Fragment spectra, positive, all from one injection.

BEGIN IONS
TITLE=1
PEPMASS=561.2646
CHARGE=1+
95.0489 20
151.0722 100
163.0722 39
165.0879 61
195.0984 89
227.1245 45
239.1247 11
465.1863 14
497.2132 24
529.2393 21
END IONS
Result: Losses from the precursor: CH4O to 529.2393. Tentative composition C28H42NaO10+. A better scan would help confirm this. (p = 0.73). RT = 4.5 min

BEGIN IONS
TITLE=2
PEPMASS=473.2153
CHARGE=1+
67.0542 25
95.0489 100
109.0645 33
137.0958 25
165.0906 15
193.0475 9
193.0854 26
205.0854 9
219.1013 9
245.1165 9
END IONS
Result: Fragments: 193.0854 C11H13O3+, 137.0958 C9H13O+, 109.0645 C7H9O+, 95.0489 C6H7O+. Tentative composition C26H33O8+. (p = 0.78). RT = 4.5 min

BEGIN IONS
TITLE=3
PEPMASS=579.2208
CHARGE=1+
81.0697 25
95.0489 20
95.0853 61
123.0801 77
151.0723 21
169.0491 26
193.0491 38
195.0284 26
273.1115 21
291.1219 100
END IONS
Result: Candidate ion formulas, none certain: C32H35O10+, score 0.74. If right, neutral C32H34O10, [M+H]+. If C32H35O10+: fragment formulas: 291.1219 C16H19O5+, 193.0491 C10H9O4+, 123.0801 C8H11O+, 95.0853 C7H11+. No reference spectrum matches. RT = 4.5 min

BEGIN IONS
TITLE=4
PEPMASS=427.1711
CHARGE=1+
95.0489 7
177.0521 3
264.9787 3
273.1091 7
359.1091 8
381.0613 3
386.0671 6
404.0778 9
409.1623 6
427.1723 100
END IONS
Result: Losses from the precursor: C5H8 to 359.1091. Peaks explained: 409.1623 C22H26NaO6+, 359.1091 C17H20NaO7+, 273.1091 C14H18NaO4+, 95.0489 C6H7O+. C22H28NaO7+; most likely C22H28O7 as [M+Na]+. No structure assigned. (p = 0.99). RT = 4.5 min

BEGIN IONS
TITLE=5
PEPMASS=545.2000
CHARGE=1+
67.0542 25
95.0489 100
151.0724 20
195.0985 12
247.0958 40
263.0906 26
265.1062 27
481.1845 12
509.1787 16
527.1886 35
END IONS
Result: Losses from the precursor: H2O to 527.1886, 2 H2O to 509.1787, CH2O2 + H2O to 481.1845. Fragment formulas: 527.1886 C28H31O10+, 265.1062 C14H17O5+, 247.0958 C14H15O4+, 95.0489 C6H7O+. C28H33O11+; most likely C28H32O11 as [M+H]+. No structure assigned. (p = 0.84). RT = 4.5 min

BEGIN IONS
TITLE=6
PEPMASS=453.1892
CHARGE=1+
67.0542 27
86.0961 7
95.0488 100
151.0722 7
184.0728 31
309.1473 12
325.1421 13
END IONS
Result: Fragments with one fitting formula: 95.0488 C6H7O+, 86.0961 C5H12N+, 67.0542 C5H7+. Candidate ion formulas, none certain: C18H33N2O9S+, score 0.18. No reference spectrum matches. RT = 4.5 min

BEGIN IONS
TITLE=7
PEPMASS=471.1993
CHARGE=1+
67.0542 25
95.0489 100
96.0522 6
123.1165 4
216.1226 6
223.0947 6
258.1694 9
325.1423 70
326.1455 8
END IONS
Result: Losses from the precursor: C6H10O4 to 325.1423. Peaks explained: 325.1423 C20H21O4+, 95.0489 C6H7O+, 67.0542 C5H7+. C26H31O8+; most likely C26H30O8 as [M+H]+. No structure assigned. (p = 0.79). RT = 4.5 min

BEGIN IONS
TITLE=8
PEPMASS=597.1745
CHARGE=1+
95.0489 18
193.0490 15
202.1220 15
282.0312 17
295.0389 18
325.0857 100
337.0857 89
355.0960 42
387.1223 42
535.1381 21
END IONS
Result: Fragments with one fitting formula: 95.0489 C6H7O+. Candidate ion formulas, none certain: C22H33N2O17+, score 0.17. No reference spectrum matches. RT = 4.5 min

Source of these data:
Species named by the depositors: Alternaria
Instrument: Q Exactive
Preparation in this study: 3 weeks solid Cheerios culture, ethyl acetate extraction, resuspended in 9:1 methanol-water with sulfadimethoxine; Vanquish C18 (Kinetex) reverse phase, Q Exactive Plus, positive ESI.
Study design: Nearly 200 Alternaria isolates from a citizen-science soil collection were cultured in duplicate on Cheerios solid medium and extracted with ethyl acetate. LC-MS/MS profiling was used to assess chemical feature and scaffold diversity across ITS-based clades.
Material: fungal culture extract
Extract: ethyl acetate
Time: 3 weeks
Method: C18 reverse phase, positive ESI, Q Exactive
Dataset: Chemical and Genetic Fungal Diversity
Tags: LCMS, ALTERNARIA
MassIVE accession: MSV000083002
